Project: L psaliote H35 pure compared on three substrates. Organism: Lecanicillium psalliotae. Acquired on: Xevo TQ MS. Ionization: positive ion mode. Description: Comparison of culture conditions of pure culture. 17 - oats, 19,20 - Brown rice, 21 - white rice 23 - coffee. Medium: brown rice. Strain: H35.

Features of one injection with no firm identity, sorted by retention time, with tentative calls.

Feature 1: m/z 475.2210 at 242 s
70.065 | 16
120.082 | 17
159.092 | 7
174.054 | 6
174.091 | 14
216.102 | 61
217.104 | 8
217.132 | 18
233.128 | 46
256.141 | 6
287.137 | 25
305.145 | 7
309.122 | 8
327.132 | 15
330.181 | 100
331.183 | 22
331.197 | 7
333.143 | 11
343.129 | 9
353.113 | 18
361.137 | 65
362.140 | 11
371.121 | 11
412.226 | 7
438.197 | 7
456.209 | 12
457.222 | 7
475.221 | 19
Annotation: Small ions: 159.092 C10H11N2+, 120.082 C8H10N+, 70.065 C4H8N+.

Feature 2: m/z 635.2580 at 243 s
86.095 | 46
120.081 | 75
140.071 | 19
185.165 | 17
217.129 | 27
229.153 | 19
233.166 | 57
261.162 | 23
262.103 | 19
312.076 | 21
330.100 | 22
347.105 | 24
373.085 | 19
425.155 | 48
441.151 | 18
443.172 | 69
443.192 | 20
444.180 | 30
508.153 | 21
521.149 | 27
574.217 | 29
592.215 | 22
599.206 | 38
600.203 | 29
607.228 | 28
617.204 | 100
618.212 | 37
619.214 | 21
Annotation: Mass differences fit C2H4 to 607.228. Small ions: 120.081 C8H10N+.

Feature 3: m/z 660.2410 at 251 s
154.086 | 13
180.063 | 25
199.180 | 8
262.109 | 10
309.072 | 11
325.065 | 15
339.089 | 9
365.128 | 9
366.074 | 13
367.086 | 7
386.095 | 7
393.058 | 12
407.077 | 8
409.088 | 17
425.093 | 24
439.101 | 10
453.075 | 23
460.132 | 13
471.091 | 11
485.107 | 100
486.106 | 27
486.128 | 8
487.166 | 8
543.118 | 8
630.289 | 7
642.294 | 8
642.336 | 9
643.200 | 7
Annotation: Candidate ion formulas, none certain: C31H38N3O13+ (87% of fragment height).

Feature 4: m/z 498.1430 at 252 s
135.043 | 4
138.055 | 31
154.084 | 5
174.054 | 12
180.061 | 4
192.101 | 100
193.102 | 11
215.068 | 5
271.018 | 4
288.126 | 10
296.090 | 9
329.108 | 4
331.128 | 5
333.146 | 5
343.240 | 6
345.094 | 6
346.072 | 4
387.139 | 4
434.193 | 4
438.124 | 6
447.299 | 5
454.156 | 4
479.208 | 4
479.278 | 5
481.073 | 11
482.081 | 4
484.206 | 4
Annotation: No annotation.

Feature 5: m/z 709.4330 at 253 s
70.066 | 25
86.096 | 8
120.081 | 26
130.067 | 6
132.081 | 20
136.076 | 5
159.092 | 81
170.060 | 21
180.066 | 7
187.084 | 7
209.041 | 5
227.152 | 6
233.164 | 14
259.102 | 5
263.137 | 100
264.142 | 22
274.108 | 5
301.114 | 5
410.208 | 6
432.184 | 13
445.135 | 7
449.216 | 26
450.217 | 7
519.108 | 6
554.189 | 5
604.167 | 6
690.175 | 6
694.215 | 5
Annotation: Small ions: 159.092 C10H11N2+, 132.081 C9H10N+, 120.081 C8H10N+, 86.096 C5H12N+, 70.066 C4H8N+.

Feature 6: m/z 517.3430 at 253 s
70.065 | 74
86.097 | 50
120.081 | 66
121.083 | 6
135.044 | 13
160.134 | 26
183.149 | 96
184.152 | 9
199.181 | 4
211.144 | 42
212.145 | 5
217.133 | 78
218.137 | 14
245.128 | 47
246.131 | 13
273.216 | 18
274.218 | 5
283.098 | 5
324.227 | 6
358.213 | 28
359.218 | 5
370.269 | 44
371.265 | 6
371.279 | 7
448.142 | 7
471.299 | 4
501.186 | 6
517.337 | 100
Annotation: Small ions: 160.134 C8H18NO2+, 120.081 C8H10N+, 86.097 C5H12N+, 70.065 C4H8N+.

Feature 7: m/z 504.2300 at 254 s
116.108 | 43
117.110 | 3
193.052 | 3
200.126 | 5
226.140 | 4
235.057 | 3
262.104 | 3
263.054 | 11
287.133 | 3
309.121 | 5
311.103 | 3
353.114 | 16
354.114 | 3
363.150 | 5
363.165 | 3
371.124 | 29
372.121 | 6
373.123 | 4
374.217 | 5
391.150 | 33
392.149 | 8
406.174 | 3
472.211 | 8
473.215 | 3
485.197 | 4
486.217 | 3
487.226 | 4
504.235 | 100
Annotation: Small ions: 116.108 C6H14NO+.

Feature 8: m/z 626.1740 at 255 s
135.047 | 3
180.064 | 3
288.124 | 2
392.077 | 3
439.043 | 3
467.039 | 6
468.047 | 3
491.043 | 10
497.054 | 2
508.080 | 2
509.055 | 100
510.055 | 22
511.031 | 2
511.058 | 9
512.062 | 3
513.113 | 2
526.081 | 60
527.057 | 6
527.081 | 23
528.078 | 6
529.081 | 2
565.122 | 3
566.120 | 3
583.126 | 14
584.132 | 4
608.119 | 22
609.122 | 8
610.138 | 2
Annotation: Unassigned.

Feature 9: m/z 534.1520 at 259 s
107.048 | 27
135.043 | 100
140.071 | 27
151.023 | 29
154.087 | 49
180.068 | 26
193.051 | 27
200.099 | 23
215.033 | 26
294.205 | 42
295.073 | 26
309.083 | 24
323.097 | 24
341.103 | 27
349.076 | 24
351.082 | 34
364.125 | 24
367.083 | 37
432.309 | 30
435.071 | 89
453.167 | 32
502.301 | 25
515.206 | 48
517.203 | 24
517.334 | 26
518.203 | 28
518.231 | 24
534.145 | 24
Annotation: Small ions: 154.087 C8H12NO2+, 140.071 C7H10NO2+.

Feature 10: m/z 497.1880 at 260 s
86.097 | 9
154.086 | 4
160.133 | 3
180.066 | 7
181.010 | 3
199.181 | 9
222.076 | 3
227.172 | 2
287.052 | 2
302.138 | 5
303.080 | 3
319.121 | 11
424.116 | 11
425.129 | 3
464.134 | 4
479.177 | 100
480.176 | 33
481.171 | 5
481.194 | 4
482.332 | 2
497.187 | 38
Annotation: Mass differences fit H2O to 479.177. Small ions: 86.097 C5H12N+.

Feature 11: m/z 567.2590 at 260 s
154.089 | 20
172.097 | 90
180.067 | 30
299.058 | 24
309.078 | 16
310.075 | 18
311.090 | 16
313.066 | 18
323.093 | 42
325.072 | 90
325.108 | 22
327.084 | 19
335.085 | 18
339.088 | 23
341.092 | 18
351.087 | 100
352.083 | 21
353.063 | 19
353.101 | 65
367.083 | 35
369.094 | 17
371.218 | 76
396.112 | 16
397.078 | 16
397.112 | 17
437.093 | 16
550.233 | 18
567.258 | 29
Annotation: Mass differences fit NH3 to 550.233. Small ions: 172.097 C8H14NO3+.

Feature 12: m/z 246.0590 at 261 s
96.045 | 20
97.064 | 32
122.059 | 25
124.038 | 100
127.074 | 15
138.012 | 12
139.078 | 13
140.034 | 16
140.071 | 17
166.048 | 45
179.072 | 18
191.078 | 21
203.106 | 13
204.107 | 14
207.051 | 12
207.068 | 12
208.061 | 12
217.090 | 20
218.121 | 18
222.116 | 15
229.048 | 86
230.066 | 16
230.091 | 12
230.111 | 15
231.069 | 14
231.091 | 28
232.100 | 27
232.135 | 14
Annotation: Small ions: 140.034 C6H6NO3+, 96.045 C5H6NO+.

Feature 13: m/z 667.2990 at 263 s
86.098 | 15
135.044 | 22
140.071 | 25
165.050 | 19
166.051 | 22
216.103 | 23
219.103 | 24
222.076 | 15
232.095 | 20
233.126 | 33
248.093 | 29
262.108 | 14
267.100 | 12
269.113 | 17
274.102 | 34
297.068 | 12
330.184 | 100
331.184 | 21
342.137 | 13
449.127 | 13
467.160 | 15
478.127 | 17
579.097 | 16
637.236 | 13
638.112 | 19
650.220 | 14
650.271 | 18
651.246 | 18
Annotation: Mass differences fit NH3 to 650.271. Small ions: 140.071 C7H10NO2+.

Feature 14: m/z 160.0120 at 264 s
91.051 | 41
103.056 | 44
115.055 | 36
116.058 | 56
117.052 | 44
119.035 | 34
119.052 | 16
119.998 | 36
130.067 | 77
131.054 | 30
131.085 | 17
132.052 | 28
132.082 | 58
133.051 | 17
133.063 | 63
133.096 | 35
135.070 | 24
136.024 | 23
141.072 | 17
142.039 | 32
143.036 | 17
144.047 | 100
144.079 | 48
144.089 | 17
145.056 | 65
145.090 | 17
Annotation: Unknown.

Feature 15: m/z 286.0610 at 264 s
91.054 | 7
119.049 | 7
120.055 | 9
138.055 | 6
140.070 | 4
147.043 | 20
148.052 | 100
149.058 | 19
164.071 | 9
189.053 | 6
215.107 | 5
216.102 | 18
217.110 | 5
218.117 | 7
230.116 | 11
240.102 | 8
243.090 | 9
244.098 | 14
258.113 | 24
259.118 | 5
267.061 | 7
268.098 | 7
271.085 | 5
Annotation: Candidate ion formulas, none certain: C9H12N5O4S+ (43% of fragment height). Small ions: 138.055 C7H8NO2+, 120.055 C6H6N3+, 91.054 C7H7+.

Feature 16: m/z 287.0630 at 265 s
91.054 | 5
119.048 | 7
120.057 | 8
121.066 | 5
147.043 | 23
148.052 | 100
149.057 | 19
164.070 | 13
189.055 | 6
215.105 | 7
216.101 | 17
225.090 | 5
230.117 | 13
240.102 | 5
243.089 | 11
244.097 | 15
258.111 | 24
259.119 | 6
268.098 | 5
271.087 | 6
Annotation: Small ions: 121.066 C8H9O+, 91.054 C7H7+.

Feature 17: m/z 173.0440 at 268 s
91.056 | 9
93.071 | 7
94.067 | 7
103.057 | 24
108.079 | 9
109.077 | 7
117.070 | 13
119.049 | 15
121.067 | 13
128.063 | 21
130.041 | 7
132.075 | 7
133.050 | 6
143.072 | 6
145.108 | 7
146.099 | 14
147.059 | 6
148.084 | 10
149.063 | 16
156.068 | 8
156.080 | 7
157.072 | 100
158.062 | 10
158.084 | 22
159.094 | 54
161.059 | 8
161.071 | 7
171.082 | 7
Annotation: Not annotated.

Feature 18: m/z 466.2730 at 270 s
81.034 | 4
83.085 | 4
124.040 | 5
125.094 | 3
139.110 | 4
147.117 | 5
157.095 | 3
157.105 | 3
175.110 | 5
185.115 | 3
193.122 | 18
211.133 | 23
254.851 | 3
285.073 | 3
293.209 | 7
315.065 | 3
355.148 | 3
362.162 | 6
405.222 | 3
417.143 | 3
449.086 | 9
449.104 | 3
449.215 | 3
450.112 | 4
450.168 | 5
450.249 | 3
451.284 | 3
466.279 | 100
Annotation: Small ions: 147.117 C11H15+, 124.040 C6H6NO2+, 83.085 C6H11+, 81.034 C5H5O+.

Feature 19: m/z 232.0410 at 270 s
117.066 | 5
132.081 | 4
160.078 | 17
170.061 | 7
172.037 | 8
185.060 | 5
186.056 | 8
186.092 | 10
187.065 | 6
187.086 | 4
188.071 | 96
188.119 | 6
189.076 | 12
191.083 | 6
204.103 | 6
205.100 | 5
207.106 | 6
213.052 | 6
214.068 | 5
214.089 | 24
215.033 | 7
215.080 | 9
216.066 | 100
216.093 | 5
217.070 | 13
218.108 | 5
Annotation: Probably not a sample metabolite as such: calcium adduct ion, CaC8H15NO2Cl+. Estimated probability 0.56.
